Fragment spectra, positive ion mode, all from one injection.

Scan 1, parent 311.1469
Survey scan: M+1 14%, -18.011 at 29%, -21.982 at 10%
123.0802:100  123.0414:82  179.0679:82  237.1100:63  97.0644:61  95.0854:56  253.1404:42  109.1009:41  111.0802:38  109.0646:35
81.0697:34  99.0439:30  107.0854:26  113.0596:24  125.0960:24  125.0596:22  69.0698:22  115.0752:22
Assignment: Best ion formula, uncertain: C14H24NaO6+. tR 17.3 min. Collision energy 35.
Fragment ions: 253.1404 = C12H22NaO4+ (C2H2O2 lost); 237.1100 = C11H18NaO4+ (C3H6O2 lost); 179.0679 = C8H12NaO3+; 125.0960 = C8H13O+; 125.0596 = C7H9O2+; 123.0802 = C8H11O+; 123.0414 = C5H8NaO2+; 115.0752 = C6H11O2+; 113.0596 = C6H9O2+; 111.0802 = C7H11O+; 109.1009 = C8H13+; 109.0646 = C7H9O+; 107.0854 = C8H11+; 99.0439 = C5H7O2+; 97.0644 = C6H9O+; 95.0854 = C7H11+; 81.0697 = C6H9+; 69.0698 = C5H9+

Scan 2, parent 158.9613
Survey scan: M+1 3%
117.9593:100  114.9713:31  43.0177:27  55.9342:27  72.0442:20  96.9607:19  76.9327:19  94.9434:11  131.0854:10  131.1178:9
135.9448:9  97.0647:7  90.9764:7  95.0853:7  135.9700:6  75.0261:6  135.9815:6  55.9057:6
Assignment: Likely inorganic or metal-containing ion. tR 17.3 min. Collision energy 20.

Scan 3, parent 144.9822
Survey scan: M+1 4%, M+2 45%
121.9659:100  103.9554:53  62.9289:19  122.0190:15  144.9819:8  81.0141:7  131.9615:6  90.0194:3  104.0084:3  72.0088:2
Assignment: Likely inorganic or metal-containing ion. A better scan would help confirm this. tR 17.4 min. Collision energy 20.

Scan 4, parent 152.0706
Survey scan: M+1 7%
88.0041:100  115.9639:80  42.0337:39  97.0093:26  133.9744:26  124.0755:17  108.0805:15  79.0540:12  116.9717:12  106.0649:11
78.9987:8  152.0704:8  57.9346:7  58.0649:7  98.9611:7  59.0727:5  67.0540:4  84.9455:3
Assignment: Best ion formula, uncertain: C8H10NO2+. Some main peaks are unassigned, so the spectrum may be mixed. tR 17.3 min. Collision energy 45.

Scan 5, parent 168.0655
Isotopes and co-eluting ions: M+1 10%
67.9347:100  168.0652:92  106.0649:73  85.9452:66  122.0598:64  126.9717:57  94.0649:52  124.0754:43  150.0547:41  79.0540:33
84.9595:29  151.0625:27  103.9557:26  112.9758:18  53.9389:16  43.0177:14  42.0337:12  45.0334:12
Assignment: Composition C8H10NO3+; not identified further. tR 17.4 min. Collision energy 35.
Fragment ions: 168.0652 = C8H10NO3+ precursor; 151.0625 = C8H9NO2+•; 150.0547 = C8H8NO2+ (H2O lost); 124.0754 = C7H10NO+ (CO2 lost); 122.0598 = C7H8NO+ (CH2O2 lost); 106.0649 = C7H8N+ (CH2O3 lost); 94.0649 = C6H8N+ (C2H2O3 lost); 79.0540 = C6H7+ (C2H3NO3 lost); 45.0334 = C2H5O+; 43.0177 = C2H3O+; 42.0337 = C2H4N+

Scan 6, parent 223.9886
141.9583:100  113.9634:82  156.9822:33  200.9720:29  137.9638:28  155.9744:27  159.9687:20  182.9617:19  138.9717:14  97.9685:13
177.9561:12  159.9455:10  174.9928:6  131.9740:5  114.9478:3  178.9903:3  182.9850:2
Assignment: Likely inorganic or metal-containing ion. tR 17.3 min. Collision energy 20.

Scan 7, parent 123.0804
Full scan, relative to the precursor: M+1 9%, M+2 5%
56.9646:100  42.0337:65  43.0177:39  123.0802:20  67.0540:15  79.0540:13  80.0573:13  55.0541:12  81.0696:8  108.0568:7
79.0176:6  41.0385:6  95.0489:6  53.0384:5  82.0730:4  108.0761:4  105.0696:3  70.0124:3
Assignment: Likely formula C8H10O ([M+H]+, ion C8H11O+). Some main peaks are unassigned, so the spectrum may be mixed. tR 17.3 min. Collision energy 45.

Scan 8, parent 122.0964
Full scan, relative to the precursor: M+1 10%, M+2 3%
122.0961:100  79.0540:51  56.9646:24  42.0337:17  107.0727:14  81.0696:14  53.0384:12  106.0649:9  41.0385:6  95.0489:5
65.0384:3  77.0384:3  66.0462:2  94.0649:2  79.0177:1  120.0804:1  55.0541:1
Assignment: [M+H]+ of C8H11N; a weak lead is 2,4,6-Trimethylpyridine, Cc1cc(C)nc(C)c1 or something close to it. Likely class: Pyridines and derivatives. tR 17.4 min. Collision energy 45.
Structure candidates for C8H11N [M+H]+, most likely first: 46% 2,4,6-Trimethylpyridine, Cc1cc(C)nc(C)c1; 5% 2,3,6-trimethylpyridine, Cc1ccc(C)c(C)n1; 49% none of these
Fragment ions: 122.0961 = C8H12N+ precursor; 107.0727 = C7H9N+•; 106.0649 = C7H8N+ (CH4 lost); 81.0696 = C6H9+ (C2H3N lost); 79.0540 = C6H7+ (C2H5N lost); 77.0384 = C6H5+ (C2H7N lost); 65.0384 = C5H5+ (C3H7N lost); 53.0384 = C4H5+ (C4H7N lost); 42.0337 = C2H4N+ (C6H8 lost); 41.0385 = C3H5+ (C5H7N lost)

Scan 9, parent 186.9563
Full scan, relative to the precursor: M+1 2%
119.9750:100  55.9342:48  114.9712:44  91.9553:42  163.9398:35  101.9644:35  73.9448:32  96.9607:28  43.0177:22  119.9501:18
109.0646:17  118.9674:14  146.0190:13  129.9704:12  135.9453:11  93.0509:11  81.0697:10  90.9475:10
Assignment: Likely inorganic or metal-containing ion. tR 17.4 min. Collision energy 20.

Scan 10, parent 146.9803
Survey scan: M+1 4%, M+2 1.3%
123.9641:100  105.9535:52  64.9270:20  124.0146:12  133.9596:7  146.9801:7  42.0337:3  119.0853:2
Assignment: Likely inorganic or metal-containing ion. tR 17.4 min. Collision energy 20.

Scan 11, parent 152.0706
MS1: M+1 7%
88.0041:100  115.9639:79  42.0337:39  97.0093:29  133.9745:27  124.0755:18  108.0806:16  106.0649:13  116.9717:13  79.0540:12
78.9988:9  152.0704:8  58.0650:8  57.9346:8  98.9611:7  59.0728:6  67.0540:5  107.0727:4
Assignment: Best ion formula, uncertain: C8H10NO2+. Some main peaks are unassigned, so the spectrum may be mixed. tR 17.4 min. Collision energy 45.

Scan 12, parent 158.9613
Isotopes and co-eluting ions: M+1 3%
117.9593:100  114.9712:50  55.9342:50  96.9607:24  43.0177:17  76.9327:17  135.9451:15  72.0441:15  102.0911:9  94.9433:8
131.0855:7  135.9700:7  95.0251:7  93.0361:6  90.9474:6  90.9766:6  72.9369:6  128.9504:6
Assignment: Likely inorganic or metal-containing ion. tR 17.4 min. Collision energy 20.

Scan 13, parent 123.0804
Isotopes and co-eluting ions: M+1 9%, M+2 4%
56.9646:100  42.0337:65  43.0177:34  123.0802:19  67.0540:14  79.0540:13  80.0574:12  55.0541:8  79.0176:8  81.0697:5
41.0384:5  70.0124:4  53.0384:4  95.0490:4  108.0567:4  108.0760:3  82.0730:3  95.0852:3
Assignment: Likely formula C8H10O ([M+H]+, ion C8H11O+). Some main peaks are unassigned, so the spectrum may be mixed. tR 17.4 min. Collision energy 45.

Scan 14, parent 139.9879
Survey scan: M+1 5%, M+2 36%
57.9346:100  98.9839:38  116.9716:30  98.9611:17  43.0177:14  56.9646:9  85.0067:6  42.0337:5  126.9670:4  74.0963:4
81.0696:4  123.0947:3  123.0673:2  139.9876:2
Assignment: Likely inorganic or metal-containing ion. A better scan would help confirm this. tR 17.3 min. Collision energy 35.

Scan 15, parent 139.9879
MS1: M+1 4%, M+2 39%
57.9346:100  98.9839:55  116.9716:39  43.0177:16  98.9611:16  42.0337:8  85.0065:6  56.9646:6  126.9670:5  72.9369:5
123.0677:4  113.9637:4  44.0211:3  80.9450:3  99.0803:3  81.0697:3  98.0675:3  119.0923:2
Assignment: Likely inorganic or metal-containing ion. A better scan would help confirm this. tR 17.4 min. Collision energy 35.

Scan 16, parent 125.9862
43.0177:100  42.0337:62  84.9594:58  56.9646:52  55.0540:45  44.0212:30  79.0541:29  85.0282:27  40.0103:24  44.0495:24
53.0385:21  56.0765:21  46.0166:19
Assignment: Likely inorganic or metal-containing ion. A better scan would help confirm this. tR 17.3 min. Collision energy 35.

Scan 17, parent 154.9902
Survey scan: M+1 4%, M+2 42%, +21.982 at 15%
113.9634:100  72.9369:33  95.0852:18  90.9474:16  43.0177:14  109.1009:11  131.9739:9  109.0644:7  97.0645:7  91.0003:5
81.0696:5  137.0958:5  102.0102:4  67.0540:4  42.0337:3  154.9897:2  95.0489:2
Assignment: By mass alone: 43.0177 C2H3O+. Formula: undetermined. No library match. tR 17.4 min. Collision energy 20.

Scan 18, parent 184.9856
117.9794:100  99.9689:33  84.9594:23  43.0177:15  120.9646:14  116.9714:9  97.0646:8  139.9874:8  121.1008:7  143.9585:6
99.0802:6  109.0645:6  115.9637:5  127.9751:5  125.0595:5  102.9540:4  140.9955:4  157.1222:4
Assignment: Likely inorganic or metal-containing ion. A better scan would help confirm this. tR 17.3 min. Collision energy 20.

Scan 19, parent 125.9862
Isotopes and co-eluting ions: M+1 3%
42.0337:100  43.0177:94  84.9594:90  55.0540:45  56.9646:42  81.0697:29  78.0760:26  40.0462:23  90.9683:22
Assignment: Likely inorganic or metal-containing ion. A better scan would help confirm this. tR 17.4 min. Collision energy 35.

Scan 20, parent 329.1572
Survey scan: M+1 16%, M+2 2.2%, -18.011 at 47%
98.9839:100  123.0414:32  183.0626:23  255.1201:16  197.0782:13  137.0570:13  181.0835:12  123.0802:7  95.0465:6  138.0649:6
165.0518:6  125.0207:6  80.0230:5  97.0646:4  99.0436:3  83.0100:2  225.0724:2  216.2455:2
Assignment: Best ion formula, uncertain: C14H26NaO7+. This ion alone may not settle the call. tR 17.3 min. Collision energy 35.
Fragment ions: 255.1201 = C11H20NaO5+ (C3H6O2 lost); 197.0782 = C8H14NaO4+; 183.0626 = C7H12NaO4+; 181.0835 = C8H14NaO3+; 165.0518 = C7H10NaO3+; 137.0570 = C6H10NaO2+; 125.0207 = C4H6NaO3+; 123.0802 = C8H11O+; 123.0414 = C5H8NaO2+; 97.0646 = C6H9O+; 95.0465 = C4H8NaO+

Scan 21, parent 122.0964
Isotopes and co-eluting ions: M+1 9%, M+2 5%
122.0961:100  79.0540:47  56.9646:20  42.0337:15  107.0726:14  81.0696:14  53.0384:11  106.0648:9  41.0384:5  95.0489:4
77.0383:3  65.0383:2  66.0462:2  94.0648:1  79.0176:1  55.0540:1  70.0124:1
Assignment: [M+H]+ of C8H11N; a weak lead is 2,4,6-Trimethylpyridine, Cc1cc(C)nc(C)c1 or something close to it. Likely class: Pyridines and derivatives. tR 17.3 min. Collision energy 45.
Structure candidates for C8H11N [M+H]+, most likely first: 46% 2,4,6-Trimethylpyridine, Cc1cc(C)nc(C)c1; 5% 2,3,6-trimethylpyridine, Cc1ccc(C)c(C)n1; 49% none of these
Fragment ions: 122.0961 = C8H12N+ precursor; 107.0726 = C7H9N+•; 106.0648 = C7H8N+ (CH4 lost); 81.0696 = C6H9+ (C2H3N lost); 79.0540 = C6H7+ (C2H5N lost); 77.0383 = C6H5+ (C2H7N lost); 65.0383 = C5H5+ (C3H7N lost); 53.0384 = C4H5+ (C4H7N lost); 42.0337 = C2H4N+ (C6H8 lost); 41.0384 = C3H5+ (C5H7N lost)

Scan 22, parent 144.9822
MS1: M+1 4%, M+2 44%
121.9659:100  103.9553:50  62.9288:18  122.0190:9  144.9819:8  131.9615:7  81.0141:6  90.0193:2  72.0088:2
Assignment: Likely inorganic or metal-containing ion. A better scan would help confirm this. tR 17.3 min. Collision energy 20.

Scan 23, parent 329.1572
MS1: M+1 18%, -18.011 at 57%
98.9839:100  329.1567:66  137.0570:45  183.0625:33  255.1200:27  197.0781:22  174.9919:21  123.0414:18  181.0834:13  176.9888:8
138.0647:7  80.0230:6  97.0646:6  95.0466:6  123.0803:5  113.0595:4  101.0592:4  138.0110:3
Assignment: Best ion formula, uncertain: C14H26NaO7+. This ion alone may not settle the call. tR 17.4 min. Collision energy 20.
Fragment ions: 329.1567 = C14H26NaO7+ precursor; 255.1200 = C11H20NaO5+ (C3H6O2 lost); 197.0781 = C8H14NaO4+; 183.0625 = C7H12NaO4+; 181.0834 = C8H14NaO3+; 137.0570 = C6H10NaO2+; 123.0803 = C8H11O+; 123.0414 = C5H8NaO2+; 113.0595 = C6H9O2+; 101.0592 = C5H9O2+; 97.0646 = C6H9O+; 95.0466 = C4H8NaO+

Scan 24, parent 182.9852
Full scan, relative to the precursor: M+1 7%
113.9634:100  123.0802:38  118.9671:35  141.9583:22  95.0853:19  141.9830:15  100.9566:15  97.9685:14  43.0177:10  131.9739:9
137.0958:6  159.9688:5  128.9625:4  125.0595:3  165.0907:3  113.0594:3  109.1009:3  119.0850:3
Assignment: Likely inorganic or metal-containing ion. tR 17.3 min. Collision energy 20.

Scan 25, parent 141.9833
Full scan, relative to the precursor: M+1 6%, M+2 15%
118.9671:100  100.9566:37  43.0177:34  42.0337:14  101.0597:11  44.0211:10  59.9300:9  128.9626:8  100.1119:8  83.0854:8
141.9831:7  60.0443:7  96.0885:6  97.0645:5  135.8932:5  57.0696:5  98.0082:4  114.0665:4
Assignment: Likely inorganic or metal-containing ion. A better scan would help confirm this. tR 17.3 min. Collision energy 20.

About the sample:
Organism or sample type: Homo sapiens
Instrument: Thermo Orbitrap Fusion Lumos Tribrid
This injection: treatment: untreated control; method: reversed-phase positive mode; material: CAR-T cells; health: leukemia, short-term responder to CD19 CAR T therapy; outcome: Short term responders
Project: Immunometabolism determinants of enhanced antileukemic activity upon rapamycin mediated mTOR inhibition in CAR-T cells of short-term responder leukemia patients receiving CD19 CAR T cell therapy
